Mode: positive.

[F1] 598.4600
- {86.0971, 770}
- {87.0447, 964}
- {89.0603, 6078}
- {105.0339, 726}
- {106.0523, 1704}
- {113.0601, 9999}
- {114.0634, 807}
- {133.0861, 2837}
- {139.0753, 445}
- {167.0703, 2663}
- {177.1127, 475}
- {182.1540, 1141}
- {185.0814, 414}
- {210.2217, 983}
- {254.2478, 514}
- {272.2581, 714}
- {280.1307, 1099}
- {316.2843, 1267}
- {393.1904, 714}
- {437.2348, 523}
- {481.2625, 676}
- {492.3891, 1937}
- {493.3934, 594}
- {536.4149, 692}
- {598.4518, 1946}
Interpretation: By mass alone: 113.0601 C6H9O2+, 89.0603 C4H9O2+, 87.0447 C4H7O2+, 86.0971 C5H12N+. Commonly read as 89.0603 (polyethylene glycol unit), though other structures fit. No formula scored well. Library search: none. Retention time: 714 s.

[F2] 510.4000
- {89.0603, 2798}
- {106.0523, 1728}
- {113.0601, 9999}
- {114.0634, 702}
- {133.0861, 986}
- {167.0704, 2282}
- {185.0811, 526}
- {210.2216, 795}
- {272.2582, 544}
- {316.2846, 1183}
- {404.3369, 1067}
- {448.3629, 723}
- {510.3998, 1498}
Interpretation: Ion formula probably C26H56NO8+. This spectrum alone may not be enough to confirm it. Estimated probability 0.56. Retention time: 717 s.
Candidates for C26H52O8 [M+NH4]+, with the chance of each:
CCCCCCCCCCCCCC(=O)OCCOCCOCCOCCOCCOCCO (39%)
not listed (61%)
Peak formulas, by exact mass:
510.3998 C26H56NO8+ precursor
448.3629 C24H50NO6+ loss of C2H6O2
404.3369 C22H46NO5+
316.2846 C18H38NO3+
272.2582 C16H34NO2+
210.2216 C14H28N+
185.0811 C9H13O4+
167.0704 C9H11O3+
113.0601 C6H9O2+
89.0603 C4H9O2+

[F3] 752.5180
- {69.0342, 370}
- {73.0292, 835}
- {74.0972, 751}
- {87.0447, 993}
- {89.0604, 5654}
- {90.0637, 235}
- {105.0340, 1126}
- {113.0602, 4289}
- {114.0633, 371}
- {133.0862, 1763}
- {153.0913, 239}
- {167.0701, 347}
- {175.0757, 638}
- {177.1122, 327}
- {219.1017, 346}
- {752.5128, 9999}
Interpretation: By mass alone: 113.0602 C6H9O2+, 89.0604 C4H9O2+, 87.0447 C4H7O2+, 74.0972 C4H12N+, 73.0292 C3H5O2+, 69.0342 C4H5O+. Commonly read as 89.0604 (polyethylene glycol unit), though other structures fit. Ranked ion formulas (unconfirmed): C38H74NO13+ (score 0.38, explains 93%). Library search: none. Retention time: 706 s.

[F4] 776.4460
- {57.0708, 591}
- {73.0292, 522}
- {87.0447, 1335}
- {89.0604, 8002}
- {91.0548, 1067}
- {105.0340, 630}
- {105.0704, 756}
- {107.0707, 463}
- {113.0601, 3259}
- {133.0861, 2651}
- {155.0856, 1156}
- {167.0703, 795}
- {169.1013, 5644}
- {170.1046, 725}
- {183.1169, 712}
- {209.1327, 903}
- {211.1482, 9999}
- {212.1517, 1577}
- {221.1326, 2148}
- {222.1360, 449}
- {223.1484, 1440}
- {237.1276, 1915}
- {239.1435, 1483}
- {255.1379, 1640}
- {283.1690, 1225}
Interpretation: By mass alone: 169.1013 C13H13+, 155.0856 C12H11+, 113.0601 C6H9O2+, 105.0704 C8H9+, 91.0548 C7H7+, 89.0604 C4H9O2+, 87.0447 C4H7O2+, 73.0292 C3H5O2+, 57.0708 C4H9+. Commonly read as 89.0604 (polyethylene glycol unit), though other structures fit. No formula scored well. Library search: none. Retention time: 722 s.

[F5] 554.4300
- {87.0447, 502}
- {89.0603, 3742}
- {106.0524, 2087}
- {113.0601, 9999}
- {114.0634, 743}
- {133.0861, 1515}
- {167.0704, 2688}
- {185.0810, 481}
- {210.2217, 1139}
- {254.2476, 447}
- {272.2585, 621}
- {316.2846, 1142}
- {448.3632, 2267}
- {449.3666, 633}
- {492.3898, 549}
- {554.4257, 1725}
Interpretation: By mass alone: 113.0601 C6H9O2+, 89.0603 C4H9O2+, 87.0447 C4H7O2+. Commonly read as 89.0603 (polyethylene glycol unit), though other structures fit. No formula scored well. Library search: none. Retention time: 715 s.

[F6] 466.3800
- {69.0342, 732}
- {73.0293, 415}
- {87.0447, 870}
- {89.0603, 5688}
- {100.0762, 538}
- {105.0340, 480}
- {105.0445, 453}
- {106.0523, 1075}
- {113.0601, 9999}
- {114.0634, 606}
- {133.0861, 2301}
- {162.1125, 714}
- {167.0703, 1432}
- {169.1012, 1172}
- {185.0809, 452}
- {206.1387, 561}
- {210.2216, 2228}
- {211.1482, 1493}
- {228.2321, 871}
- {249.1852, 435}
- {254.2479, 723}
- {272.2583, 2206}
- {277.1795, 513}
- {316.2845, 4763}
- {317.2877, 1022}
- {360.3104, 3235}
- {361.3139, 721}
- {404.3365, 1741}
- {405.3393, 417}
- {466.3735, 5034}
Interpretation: By mass alone: 169.1012 C13H13+, 100.0762 C5H10NO+, 89.0603 C4H9O2+, 87.0447 C4H7O2+, 69.0342 C4H5O+. Commonly read as 89.0603 (polyethylene glycol unit), though other structures fit. No formula scored well. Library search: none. Retention time: 717 s.

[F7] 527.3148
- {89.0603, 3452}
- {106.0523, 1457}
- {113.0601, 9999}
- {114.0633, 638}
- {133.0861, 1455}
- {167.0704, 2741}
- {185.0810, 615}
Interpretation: By mass alone: 113.0601 C6H9O2+, 89.0603 C4H9O2+. Commonly read as 89.0603 (polyethylene glycol unit), though other structures fit. No formula scored well. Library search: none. Retention time: 718 s.

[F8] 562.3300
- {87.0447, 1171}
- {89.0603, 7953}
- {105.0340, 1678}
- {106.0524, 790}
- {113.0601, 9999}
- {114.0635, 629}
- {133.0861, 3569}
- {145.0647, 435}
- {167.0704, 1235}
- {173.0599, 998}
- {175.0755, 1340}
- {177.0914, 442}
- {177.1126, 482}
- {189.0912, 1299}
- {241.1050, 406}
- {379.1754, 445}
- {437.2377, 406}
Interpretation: By mass alone: 113.0601 C6H9O2+, 89.0603 C4H9O2+, 87.0447 C4H7O2+. Commonly read as 89.0603 (polyethylene glycol unit), though other structures fit. No formula scored well. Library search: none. Retention time: 711 s.

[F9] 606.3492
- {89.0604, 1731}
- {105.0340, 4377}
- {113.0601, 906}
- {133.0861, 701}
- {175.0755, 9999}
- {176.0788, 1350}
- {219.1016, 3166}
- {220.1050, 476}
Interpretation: Ion formula probably C29H52NO12+. Estimated probability 0.53. Retention time: 702 s.
Peak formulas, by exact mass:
219.1016 C13H15O3+
175.0755 C11H11O2+
113.0601 C6H9O2+
105.0340 C7H5O+
89.0604 C4H9O2+

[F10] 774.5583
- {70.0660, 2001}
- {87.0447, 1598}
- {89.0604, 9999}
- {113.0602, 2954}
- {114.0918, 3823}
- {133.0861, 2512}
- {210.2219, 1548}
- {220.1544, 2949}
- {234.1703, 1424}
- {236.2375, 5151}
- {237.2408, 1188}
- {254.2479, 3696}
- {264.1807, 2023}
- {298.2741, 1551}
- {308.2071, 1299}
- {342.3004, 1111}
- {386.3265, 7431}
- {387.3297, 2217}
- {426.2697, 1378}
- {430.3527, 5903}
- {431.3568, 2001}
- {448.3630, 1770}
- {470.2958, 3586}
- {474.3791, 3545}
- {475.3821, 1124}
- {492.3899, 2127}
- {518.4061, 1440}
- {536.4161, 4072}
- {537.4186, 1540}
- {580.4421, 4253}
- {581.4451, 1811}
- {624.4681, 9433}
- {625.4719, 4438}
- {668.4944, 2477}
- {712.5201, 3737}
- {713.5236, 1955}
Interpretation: By mass alone: 114.0918 C6H12NO+, 113.0602 C6H9O2+, 89.0604 C4H9O2+, 87.0447 C4H7O2+, 70.0660 C4H8N+. Commonly read as 89.0604 (polyethylene glycol unit), 70.0660 (proline immonium), though other structures fit. No formula scored well. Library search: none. Retention time: 702 s.

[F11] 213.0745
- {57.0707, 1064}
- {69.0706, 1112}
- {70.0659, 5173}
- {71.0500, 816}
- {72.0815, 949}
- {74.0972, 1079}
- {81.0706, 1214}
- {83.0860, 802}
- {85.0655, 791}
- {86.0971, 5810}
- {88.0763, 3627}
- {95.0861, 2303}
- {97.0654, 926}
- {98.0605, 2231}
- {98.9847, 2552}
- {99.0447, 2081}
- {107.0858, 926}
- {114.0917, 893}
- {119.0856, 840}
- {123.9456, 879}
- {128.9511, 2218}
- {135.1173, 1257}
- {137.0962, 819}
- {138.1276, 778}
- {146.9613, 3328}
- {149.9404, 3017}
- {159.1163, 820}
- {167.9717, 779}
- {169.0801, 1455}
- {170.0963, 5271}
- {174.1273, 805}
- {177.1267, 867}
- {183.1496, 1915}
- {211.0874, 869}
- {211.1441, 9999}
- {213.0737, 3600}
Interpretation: By mass alone: 107.0858 C8H11+, 99.0447 C5H7O2+, 97.0654 C6H9O+, 95.0861 C7H11+, 85.0655 C5H9O+, 83.0860 C6H11+, 81.0706 C6H9+, 71.0500 C4H7O+, 70.0659 C4H8N+, 69.0706 C5H9+, 57.0707 C4H9+. Commonly read as 70.0659 (proline immonium), though other structures fit. No formula scored well. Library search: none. Retention time: 714 s.

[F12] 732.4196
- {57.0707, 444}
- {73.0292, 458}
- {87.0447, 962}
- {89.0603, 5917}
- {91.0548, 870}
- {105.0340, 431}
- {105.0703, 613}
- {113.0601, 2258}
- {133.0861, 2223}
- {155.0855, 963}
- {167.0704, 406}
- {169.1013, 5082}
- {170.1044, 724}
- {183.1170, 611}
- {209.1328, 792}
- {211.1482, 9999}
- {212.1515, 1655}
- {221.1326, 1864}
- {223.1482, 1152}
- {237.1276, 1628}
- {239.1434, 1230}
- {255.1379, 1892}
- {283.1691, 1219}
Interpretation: By mass alone: 169.1013 C13H13+, 155.0855 C12H11+, 113.0601 C6H9O2+, 105.0703 C8H9+, 91.0548 C7H7+, 89.0603 C4H9O2+, 87.0447 C4H7O2+. Commonly read as 89.0603 (polyethylene glycol unit), though other structures fit. Ranked ion formulas (unconfirmed): C36H62NO14+ (score 0.26, explains 92%). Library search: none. Retention time: 723 s.

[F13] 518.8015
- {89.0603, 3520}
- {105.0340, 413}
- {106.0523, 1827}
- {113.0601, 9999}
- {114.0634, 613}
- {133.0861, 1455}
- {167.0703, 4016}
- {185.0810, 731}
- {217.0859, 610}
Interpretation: By mass alone: 113.0601 C6H9O2+, 89.0603 C4H9O2+. Commonly read as 89.0603 (polyethylene glycol unit), though other structures fit. No formula scored well. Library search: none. Retention time: 720 s.

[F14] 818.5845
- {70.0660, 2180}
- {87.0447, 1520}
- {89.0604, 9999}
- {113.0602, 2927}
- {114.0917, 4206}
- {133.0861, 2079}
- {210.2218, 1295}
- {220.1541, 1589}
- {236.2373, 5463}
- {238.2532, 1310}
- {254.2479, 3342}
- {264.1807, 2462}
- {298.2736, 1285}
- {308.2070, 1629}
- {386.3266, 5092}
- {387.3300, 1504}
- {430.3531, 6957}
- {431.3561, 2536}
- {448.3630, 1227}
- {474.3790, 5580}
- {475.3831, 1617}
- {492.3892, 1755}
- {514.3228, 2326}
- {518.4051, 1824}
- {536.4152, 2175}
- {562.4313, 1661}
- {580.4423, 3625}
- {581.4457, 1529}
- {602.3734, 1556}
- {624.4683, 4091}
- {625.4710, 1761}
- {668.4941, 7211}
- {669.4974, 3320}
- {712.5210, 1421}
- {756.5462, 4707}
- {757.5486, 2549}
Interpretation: Ion formula probably C40H84NO15+. This spectrum alone may not be enough to confirm it. Estimated probability 0.54. Retention time: 702 s.
Peak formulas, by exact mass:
756.5462 C38H78NO13+ loss of C2H6O2
712.5210 C36H74NO12+
668.4941 C34H70NO11+
624.4683 C32H66NO10+
580.4423 C30H62NO9+
536.4152 C28H58NO8+
514.3228 C23H48NO11+
492.3892 C26H54NO7+
448.3630 C24H50NO6+
430.3531 C24H48NO5+
386.3266 C22H44NO4+
308.2070 C14H30NO6+
298.2736 C18H36NO2+
264.1807 C12H26NO5+
254.2479 C16H32NO+
238.2532 C16H32N+
236.2373 C16H30N+
220.1541 C10H22NO4+
210.2218 C14H28N+
113.0602 C6H9O2+
89.0604 C4H9O2+
87.0447 C4H7O2+

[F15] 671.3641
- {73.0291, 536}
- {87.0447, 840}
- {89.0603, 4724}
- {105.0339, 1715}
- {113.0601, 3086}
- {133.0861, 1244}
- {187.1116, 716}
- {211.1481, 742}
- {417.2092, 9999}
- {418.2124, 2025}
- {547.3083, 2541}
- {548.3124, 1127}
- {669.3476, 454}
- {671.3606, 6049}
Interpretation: By mass alone: 89.0603 C4H9O2+, 87.0447 C4H7O2+, 73.0291 C3H5O2+. Commonly read as 89.0603 (polyethylene glycol unit), though other structures fit. No formula scored well. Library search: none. Retention time: 722 s.

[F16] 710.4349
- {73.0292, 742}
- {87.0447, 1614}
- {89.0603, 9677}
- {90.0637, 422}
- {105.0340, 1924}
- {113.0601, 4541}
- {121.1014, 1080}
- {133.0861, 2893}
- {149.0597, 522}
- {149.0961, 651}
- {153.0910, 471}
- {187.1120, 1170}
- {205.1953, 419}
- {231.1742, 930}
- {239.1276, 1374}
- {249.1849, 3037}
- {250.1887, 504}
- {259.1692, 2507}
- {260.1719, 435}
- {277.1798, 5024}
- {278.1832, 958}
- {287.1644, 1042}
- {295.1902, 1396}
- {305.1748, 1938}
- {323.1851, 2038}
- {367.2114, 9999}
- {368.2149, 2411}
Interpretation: By mass alone: 121.1014 C9H13+, 113.0601 C6H9O2+, 89.0603 C4H9O2+, 87.0447 C4H7O2+, 73.0292 C3H5O2+. Commonly read as 89.0603 (polyethylene glycol unit), though other structures fit. Ranked ion formulas (unconfirmed): C34H64NO14+ (score 0.24, explains 97%). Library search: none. Retention time: 721 s.

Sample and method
Organism or sample type: Theonella swinhoei
Instrument: Q Exactive
Study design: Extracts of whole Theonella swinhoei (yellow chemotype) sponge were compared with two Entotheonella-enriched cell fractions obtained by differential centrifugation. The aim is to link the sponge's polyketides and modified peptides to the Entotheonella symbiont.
Strain: yellow chemotype
Study: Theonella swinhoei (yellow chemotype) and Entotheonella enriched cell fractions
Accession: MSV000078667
